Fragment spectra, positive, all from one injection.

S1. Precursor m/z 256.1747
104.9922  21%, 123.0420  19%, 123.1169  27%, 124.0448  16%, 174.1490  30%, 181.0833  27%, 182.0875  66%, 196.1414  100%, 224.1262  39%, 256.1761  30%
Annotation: Tentative composition C10H26NO6+. Another ion of the same compound would help confirm this. tR 3.2 min.

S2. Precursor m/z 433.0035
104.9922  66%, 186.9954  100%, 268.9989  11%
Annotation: Reads as salt cluster ion (C10H15O10Na6+). (p = 0.87). tR 3.3 min.

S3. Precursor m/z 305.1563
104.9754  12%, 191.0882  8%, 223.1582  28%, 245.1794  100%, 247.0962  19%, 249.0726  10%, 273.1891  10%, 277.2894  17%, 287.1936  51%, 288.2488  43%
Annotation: Composition C12H26NaO7+; not identified further. Another ion of the same compound would help confirm this. Much of the strong signal is not assigned to this ion. tR 3.3 min.

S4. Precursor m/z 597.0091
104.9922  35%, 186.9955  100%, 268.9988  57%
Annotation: Reads as salt cluster ion (C14H21O14Na8+). (p = 0.94). tR 3.3 min.

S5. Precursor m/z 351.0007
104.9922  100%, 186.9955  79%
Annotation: Reads as salt cluster ion (C8H12O8Na5+). (p = 0.97). tR 3.3 min.

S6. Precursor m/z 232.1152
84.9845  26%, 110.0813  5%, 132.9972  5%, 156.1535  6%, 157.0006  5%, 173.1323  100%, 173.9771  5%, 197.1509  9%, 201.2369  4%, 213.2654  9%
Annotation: Composition C8H19NNaO5+; not identified further. Another ion of the same compound would help confirm this. Much of the strong signal is not assigned to this ion. tR 3.3 min.

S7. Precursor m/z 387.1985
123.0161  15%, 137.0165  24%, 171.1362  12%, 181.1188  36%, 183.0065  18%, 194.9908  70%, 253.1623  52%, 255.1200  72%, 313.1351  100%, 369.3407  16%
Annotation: Tentative composition C17H32NaO8+. This scan alone may not settle the call. tR 3.4 min.

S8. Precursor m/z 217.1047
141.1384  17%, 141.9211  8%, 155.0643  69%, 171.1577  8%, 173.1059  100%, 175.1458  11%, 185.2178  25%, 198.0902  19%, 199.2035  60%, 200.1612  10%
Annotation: Formula: undetermined. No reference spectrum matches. tR 3.4 min.

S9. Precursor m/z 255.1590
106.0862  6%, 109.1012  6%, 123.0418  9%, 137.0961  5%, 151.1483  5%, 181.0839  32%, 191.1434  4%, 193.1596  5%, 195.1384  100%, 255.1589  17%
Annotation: Likely formula C14H22O4 ([M+H]+, ion C14H23O4+). (p = 0.85). tR 3.4 min.
Fragment ions: 109.1012 = C8H13+; 137.0961 = C9H13O+; 151.1483 = C11H19+; 191.1434 = C13H19O+ loss of CH2O2 + H2O; 193.1596 = C13H21O+ loss of CH2O3; 195.1384 = C12H19O2+ loss of C2H4O2; 255.1589 = C14H23O4+ precursor

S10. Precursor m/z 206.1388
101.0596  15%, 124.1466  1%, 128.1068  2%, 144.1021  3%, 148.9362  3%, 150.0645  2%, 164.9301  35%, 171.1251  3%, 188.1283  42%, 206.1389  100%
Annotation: Likely formula C9H19NO4 ([M+H]+, ion C9H20NO4+). (p = 0.73). tR 3.5 min.
Fragment ions: 101.0596 = C5H9O2+; 128.1068 = C7H14NO+ loss of C2H6O3; 144.1021 = C7H14NO2+ loss of C2H6O2; 188.1283 = C9H18NO3+ loss of H2O; 206.1389 = C9H20NO4+ precursor
Chance of each structure for C9H19NO4 [M+H]+: 2-(hydroxymethyl)-6-propylpiperidine-3,4,5-triol, CCCC1NC(CO)C(O)C(O)C1O: 16%; Dexpanthenol, CC(C)(CO)C(O)C(=O)NCCCO: 4%; 2-propylazepane-3,4,5,6-tetrol, CCCC1NCC(O)C(O)C(O)C1O: 4%; none of these: 76%

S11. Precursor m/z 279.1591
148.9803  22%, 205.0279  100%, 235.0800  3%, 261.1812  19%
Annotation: Tentative composition C16H23O4+. This scan alone may not settle the call. Much of the strong signal is not assigned to this ion. tR 3.6 min.

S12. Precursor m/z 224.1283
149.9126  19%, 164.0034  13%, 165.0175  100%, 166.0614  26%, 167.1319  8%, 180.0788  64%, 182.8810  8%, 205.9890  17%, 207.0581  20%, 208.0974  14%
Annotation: Tentative composition C12H18NO3+. This scan alone may not settle the call. Much of the strong signal is not assigned to this ion. tR 3.6 min.

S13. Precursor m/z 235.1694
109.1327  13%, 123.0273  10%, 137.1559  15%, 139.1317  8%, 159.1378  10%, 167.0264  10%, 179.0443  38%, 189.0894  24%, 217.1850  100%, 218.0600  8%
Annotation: Tentative composition C15H23O2+. This scan alone may not settle the call. Much of the strong signal is not assigned to this ion. tR 3.7 min.

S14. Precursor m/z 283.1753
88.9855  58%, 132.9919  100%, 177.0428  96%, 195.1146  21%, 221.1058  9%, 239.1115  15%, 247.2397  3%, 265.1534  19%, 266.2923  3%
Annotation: Composition C12H27O7+; not identified further. This scan alone may not settle the call. Much of the strong signal is not assigned to this ion. tR 3.7 min.

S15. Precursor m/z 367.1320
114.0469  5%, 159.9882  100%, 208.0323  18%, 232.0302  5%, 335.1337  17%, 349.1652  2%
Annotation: Composition C17H23N2O5S+; not identified further. This scan alone may not settle the call. Much of the strong signal is not assigned to this ion. tR 3.8 min.

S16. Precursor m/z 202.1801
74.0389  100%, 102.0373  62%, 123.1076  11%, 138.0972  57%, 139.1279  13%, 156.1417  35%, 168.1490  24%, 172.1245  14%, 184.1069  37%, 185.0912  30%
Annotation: Tentative composition C11H24NO2+. This scan alone may not settle the call. Much of the strong signal is not assigned to this ion. tR 3.8 min.

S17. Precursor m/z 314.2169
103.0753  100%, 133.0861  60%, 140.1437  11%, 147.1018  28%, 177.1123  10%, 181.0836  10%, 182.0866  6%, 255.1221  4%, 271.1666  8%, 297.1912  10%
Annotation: Tentatively hexaethylene glycol monomethyl ether, COCCOCCOCCOCCOCCOCCO (C13H28O7, [M+NH4]+). (p = 0.67). tR 3.8 min.
Fragment ions: 103.0753 = C5H11O2+; 133.0861 = C6H13O3+; 147.1018 = C7H15O3+; 297.1912 = C13H29O7+ loss of NH3
Chance of each structure for C13H28O7 [M+NH4]+: hexaethylene glycol monomethyl ether, COCCOCCOCCOCCOCCOCCO: 67%; none of these: 33%

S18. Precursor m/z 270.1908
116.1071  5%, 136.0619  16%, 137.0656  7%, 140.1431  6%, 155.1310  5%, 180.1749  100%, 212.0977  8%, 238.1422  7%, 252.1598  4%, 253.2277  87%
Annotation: Tentative composition C11H28NO6+. Another ion of the same compound would help confirm this. tR 3.8 min.

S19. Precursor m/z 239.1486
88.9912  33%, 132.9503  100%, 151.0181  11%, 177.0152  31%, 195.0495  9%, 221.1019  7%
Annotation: Composition C10H23O6+; not identified further. This scan alone may not settle the call. Much of the strong signal is not assigned to this ion. tR 3.9 min.

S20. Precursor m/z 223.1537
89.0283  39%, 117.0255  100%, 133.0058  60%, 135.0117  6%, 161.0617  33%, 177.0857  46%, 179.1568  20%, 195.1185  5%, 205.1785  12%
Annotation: Composition C10H23O5+; not identified further. This scan alone may not settle the call. Much of the strong signal is not assigned to this ion. tR 3.9 min.

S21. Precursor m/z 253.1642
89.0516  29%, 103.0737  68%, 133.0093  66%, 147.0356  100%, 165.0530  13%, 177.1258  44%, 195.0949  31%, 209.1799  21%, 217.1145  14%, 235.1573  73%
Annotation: Composition C11H25O6+; not identified further. This scan alone may not settle the call. Much of the strong signal is not assigned to this ion. tR 3.9 min.

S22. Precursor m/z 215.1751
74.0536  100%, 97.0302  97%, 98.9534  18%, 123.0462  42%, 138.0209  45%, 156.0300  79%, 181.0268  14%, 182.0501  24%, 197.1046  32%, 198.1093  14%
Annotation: Composition C11H23N2O2+; not identified further. This scan alone may not settle the call. Much of the strong signal is not assigned to this ion. tR 3.9 min.

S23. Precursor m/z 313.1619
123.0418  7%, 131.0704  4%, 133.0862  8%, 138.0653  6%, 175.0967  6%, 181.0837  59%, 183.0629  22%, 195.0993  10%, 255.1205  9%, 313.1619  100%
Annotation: Likely formula C14H26O6 ([M+Na]+, ion C14H26NaO6+). (p = 0.85). tR 4.0 min.
Fragment ions: 123.0418 = C5H8NaO2+; 131.0704 = C6H11O3+; 133.0862 = C6H13O3+; 175.0967 = C8H15O4+; 181.0837 = C8H14NaO3+; 183.0629 = C7H12NaO4+; 195.0993 = C9H16NaO3+; 255.1205 = C11H20NaO5+ loss of C3H6O; 313.1619 = C14H26NaO6+ precursor

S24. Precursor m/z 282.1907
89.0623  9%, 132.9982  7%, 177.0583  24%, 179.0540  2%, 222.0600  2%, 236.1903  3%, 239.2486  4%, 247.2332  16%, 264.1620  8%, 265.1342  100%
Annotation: Composition C12H28NO6+; not identified further. This scan alone may not settle the call. Much of the strong signal is not assigned to this ion. tR 4.0 min.

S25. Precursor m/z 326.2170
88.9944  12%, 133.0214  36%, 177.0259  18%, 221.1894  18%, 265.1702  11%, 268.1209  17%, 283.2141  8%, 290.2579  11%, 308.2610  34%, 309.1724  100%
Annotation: Composition C14H32NO7+; not identified further. This scan alone may not settle the call. Much of the strong signal is not assigned to this ion. tR 4.1 min.

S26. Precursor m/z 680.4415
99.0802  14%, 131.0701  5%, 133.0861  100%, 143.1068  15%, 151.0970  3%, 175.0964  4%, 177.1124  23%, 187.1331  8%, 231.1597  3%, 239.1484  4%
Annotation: Tentative composition C30H66NO15+. (p = 0.65). tR 4.1 min.
Fragment ions: 99.0802 = C6H11O+; 131.0701 = C6H11O3+; 133.0861 = C6H13O3+; 143.1068 = C8H15O2+; 175.0964 = C8H15O4+; 177.1124 = C8H17O4+; 187.1331 = C10H19O3+
Chance of each structure for C30H62O15 [M+NH4]+: OCCOCCOCCOCCOCCOCCOCCCCOCCOCCOCCOCCOCCOCCOCCO: 30%; none of these: 70%

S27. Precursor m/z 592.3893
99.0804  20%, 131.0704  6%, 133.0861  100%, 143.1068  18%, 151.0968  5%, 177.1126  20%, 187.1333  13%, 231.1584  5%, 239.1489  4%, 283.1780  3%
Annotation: Tentative composition C26H58NO13+. (p = 0.62). tR 4.2 min.
Fragment ions: 99.0804 = C6H11O+; 131.0704 = C6H11O3+; 133.0861 = C6H13O3+; 143.1068 = C8H15O2+; 151.0968 = C6H15O4+; 177.1126 = C8H17O4+; 187.1333 = C10H19O3+; 231.1584 = C12H23O4+; 239.1489 = C10H23O6+
Chance of each structure for C26H54O13 [M+NH4]+: OCCOCCOCCOCCOCCOCCCCOCCOCCOCCOCCOCCOCCO: 12%; none of these: 88%

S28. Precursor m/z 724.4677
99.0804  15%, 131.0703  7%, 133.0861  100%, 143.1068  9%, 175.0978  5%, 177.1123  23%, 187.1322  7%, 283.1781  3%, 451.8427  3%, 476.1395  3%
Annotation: Tentative composition C32H70NO16+. (p = 0.65). tR 4.2 min.
Fragment ions: 99.0804 = C6H11O+; 131.0703 = C6H11O3+; 133.0861 = C6H13O3+; 143.1068 = C8H15O2+; 177.1123 = C8H17O4+; 187.1322 = C10H19O3+
Chance of each structure for C32H66O16 [M+NH4]+: OCCOCCOCCOCCOCCOCCOCCOCCCCOCCOCCOCCOCCOCCOCCOCCO (in silico): 16%; none of these: 84%

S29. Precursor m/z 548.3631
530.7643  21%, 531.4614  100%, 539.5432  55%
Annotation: Tentative composition C24H54NO12+. This scan alone may not settle the call. Much of the strong signal is not assigned to this ion. tR 4.2 min.

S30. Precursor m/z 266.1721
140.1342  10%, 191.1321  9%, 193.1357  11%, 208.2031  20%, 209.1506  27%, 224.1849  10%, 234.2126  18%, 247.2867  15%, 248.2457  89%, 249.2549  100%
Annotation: Composition C13H25NNaO3+; not identified further. Another ion of the same compound would help confirm this. Much of the strong signal is not assigned to this ion. tR 4.3 min.

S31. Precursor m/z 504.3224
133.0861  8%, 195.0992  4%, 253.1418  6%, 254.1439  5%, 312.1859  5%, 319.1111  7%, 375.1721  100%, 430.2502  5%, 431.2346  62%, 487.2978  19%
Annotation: Tentative composition C29H47NO4P+. (p = 0.59). tR 4.3 min.
Fragment ions: 319.1111 = C17H20O4P+; 375.1721 = C21H28O4P+; 430.2502 = C25H37NO3P+ loss of C4H10O; 431.2346 = C25H36O4P+ loss of C4H11N; 487.2978 = C29H44O4P+ loss of NH3
Chance of each structure for C29H43O4P [M+NH4]+: CC(C)(C)c1cc2c(c(C(C)(C)C)c1)OP(=O)(O)Oc1c(cc(C(C)(C)C)cc1C(C)(C)C)C2: 47%; none of these: 53%

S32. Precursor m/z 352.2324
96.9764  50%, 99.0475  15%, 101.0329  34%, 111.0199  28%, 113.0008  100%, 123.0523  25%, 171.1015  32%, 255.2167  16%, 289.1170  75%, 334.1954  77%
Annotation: Composition C16H34NO7+; not identified further. This scan alone may not settle the call. Much of the strong signal is not assigned to this ion. tR 4.3 min.

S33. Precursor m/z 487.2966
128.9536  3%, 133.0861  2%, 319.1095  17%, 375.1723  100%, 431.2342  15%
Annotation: Tentatively CC(C)(C)c1cc2c(c(C(C)(C)C)c1)OP(=O)(O)Oc1c(cc(C(C)(C)C)cc1C(C)(C)C)C2 (C29H43O4P, [M+H]+). (p = 0.52). tR 4.3 min.
Fragment ions: 319.1095 = C17H20O4P+; 375.1723 = C21H28O4P+; 431.2342 = C25H36O4P+ loss of C4H8
Chance of each structure for C29H43O4P [M+H]+: CC(C)(C)c1cc2c(c(C(C)(C)C)c1)OP(=O)(O)Oc1c(cc(C(C)(C)C)cc1C(C)(C)C)C2: 52%; CC(C)(C)c1ccc2c(C(C)(C)C)c1Cc1c(C(C)(C)C)ccc(c1C(C)(C)C)OP(=O)(O)O2: 4%; COP1(=O)Oc2c(cc(C(C)(C)C)cc2C(C)(C)C)-c2cc(C(C)(C)C)cc(C(C)(C)C)c2O1: 4%; CC(C)(C)c1cc2c(c(C(C)(C)C)c1)Cc1c(cc(C(C)(C)C)cc1C(C)(C)C)OP(=O)(O)O2: 4%; none of these: 36%

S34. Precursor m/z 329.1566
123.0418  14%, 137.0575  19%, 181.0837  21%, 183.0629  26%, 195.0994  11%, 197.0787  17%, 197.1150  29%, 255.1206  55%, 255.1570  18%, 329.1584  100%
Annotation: Precursor loses C2H2O3 to 255.1570, C5H8O4 to 197.1150. Ranked ion formulas (unconfirmed): C14H26NaO7+ (100% of fragment height). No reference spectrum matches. tR 4.4 min.

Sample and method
Organism or sample type: Homo sapiens
Acquired on: LTQ Orbitrap Velos
Preparation in this study: MPLEx chloroform/methanol extraction; lipid (organic) phase dried and analysed by LC-MS/MS in positive mode on an LTQ Orbitrap Velos.
Time: 12 hours
Material: Calu-3 2B4 cells
Treatment: MERS-CoV delta16 mutant infection
Method: lipidomics, positive mode
Dataset: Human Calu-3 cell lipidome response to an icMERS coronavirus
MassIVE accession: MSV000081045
